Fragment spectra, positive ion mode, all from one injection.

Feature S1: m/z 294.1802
84.0812  100% C5H10N+, 107.0487  14% C7H7O+, 110.0711  27% C5H8N3+, 115.0741  45% C6H11O2+, 119.0490  19% C8H7O+, 120.0802  50% C8H10N+, 121.0626  16% C6H7N3+•, 122.0610  15%,
129.1023  32% C6H13N2O+, 130.0836  27%, 136.0750  64% C8H10NO+, 147.1116  24% C6H15N2O2+, 192.0783  16% C11H12O3+•, 206.1155  37%, 230.1355  26%, 258.1336  24%,
275.1354  22%, 277.1530  15% C15H21N2O3+
What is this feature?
Likely formula C15H23N3O3 ([M+H]+, ion C15H24N3O3+). Estimated probability 0.81. Retention 0.4 min.
Chance of each structure for C15H23N3O3 [M+H]+: phenylalanyllysine, NCCCCC(NC(=O)C(N)Cc1ccccc1)C(=O)O 21%; Lysylphenylalanine, NCCCCC(N)C(=O)NC(Cc1ccccc1)C(=O)O 18%; something else 61%

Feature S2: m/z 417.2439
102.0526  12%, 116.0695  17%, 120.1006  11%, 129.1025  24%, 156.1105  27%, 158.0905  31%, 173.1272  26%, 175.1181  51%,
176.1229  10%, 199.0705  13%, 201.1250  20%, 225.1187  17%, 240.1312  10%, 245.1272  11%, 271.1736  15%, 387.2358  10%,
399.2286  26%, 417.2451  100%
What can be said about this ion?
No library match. No formula scored well. Retention 0.8 min.

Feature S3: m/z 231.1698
86.0971  52%, 105.0698  5% C8H9+, 108.0843  7%, 110.0707  12%, 116.0692  100% C5H10NO2+, 117.0734  12%, 130.0856  5% C6H12NO2+, 139.0757  6% C8H11O2+,
142.0621  10%, 144.0796  6%, 159.0872  5%, 161.1050  10%, 165.9005  5%, 175.1157  6%, 184.9780  6%, 185.0441  6%,
190.9596  6%, 214.0947  9%
Which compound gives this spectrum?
Likely formula C11H22N2O3 ([M+H]+, ion C11H23N2O3+). Estimated probability 0.82. Retention 0.8 min.

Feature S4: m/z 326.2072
87.0999  11%, 116.0704  16% C5H10NO2+, 120.0830  14%, 122.0707  10% C6H8N3+, 130.0660  36%, 150.0644  14%, 159.0898  27%, 166.0612  18% C7H8N3O2+,
170.0576  13% C8H10O4+•, 178.0606  18% C8H8N3O2+, 183.1491  10% C10H19N2O+, 195.0864  34%, 207.1137  15%, 213.1222  100% C10H17N2O3+, 214.1218  11% C14H16NO+, 224.1171  13% C14H14N3+,
225.1180  10%, 324.1406  31%
What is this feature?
Likely formula C16H27N3O4 ([M+H]+, ion C16H28N3O4+). This scan alone may not settle the call. Estimated probability 0.88. Retention 0.9 min.
Chance of each structure for C16H27N3O4 [M+H]+: Ile-Pro-Pro, CCC(C)C(N)C(=O)N1CCCC1C(=O)N1CCCC1C(=O)O 24%; Leu-Pro-Pro, CC(C)CC(N)C(=O)N1CCCC1C(=O)N1CCCC1C(=O)O 18%; something else 58%

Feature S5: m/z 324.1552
96.0481  10%, 111.0451  7%, 114.0654  7% C4H8N3O+, 116.0697  16% C5H10NO2+, 120.0798  100% C8H10N+, 121.0846  9%, 129.1006  9%, 136.0749  7% C8H10NO+,
166.0856  41% C9H12NO2+, 178.0578  8%, 180.0697  7%, 183.1498  11%, 196.1409  7%, 207.1092  8%, 213.1230  50% C10H17N2O3+, 237.1750  7%,
263.1310  8%, 282.1432  7% C13H20N3O4+
What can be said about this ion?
Tentative composition C15H22N3O5+. Estimated probability 0.56. Retention 1.1 min.
Chance of each structure for C15H21N3O5 [M+H]+: Ala-Ser-Phe, CC(N)C(=O)NC(CO)C(=O)NC(Cc1ccccc1)C(=O)O 15%; Ser-Ala-Phe, CC(NC(=O)C(N)CO)C(=O)NC(Cc1ccccc1)C(=O)O 5%; Phe-Ser-Ala, CC(NC(=O)C(CO)NC(=O)C(N)Cc1ccccc1)C(=O)O 5%; Ser-Phe-Ala, CC(NC(=O)C(Cc1ccccc1)NC(=O)C(N)CO)C(=O)O 4%; something else 71%

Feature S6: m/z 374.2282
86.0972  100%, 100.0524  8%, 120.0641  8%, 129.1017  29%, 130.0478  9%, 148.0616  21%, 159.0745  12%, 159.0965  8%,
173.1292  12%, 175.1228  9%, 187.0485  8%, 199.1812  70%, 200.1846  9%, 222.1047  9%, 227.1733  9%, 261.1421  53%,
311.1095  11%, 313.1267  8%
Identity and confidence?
Tentative composition C17H32N3O6+. Retention 1.4 min.

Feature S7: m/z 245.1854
86.0964  100% C5H12N+, 86.1143  13%, 87.0994  11%, 105.0652  6% C3H9N2O2+, 119.0881  7%, 134.0598  5% C8H8NO+, 164.9112  6%, 171.0747  8%,
175.1277  8%, 176.9752  7%, 181.0862  5%, 182.1554  6%, 189.9311  5%, 191.0052  8%, 195.0547  6%, 211.1170  6%,
216.9472  6%, 223.0764  5%
Annotation?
[M+H]+ of C12H24N2O3; a weak lead is Leucylleucine, CC(C)CC(N)C(=O)NC(CC(C)C)C(=O)O or something close to it. Class: Carboxylic acids and derivatives. Estimated probability 0.56. Retention 2.1 min.
Chance of each structure for C12H24N2O3 [M+H]+: Leucylleucine, CC(C)CC(N)C(=O)NC(CC(C)C)C(=O)O 14%; H-Leu-Ile-OH, CCC(C)C(NC(=O)C(N)CC(C)C)C(=O)O 5%; H-Ile-Leu-OH, CCC(C)C(N)C(=O)NC(CC(C)C)C(=O)O 3%; something else 78%

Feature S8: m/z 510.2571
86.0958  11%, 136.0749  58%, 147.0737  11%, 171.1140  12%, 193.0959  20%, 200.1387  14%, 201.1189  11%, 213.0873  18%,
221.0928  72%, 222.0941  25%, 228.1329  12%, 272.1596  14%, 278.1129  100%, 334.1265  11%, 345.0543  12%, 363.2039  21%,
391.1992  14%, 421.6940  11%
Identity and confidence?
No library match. No formula scored well. Small ions: 136.0749 C8H10NO+, 86.0958 C5H12N+. Retention 2.3 min.

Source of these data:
Organism or sample type: Mus musculus
MS platform: impact
Run details: material: caecum tissue; health: healthy; extract: methanol-water (1:1); method: C18 RP-UHPLC, Bruker Maxis Impact, positive ESI
Data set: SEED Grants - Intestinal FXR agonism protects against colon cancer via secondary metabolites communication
Tags: SEED Grants, Mouse, GNPS, Metabolomics
Repository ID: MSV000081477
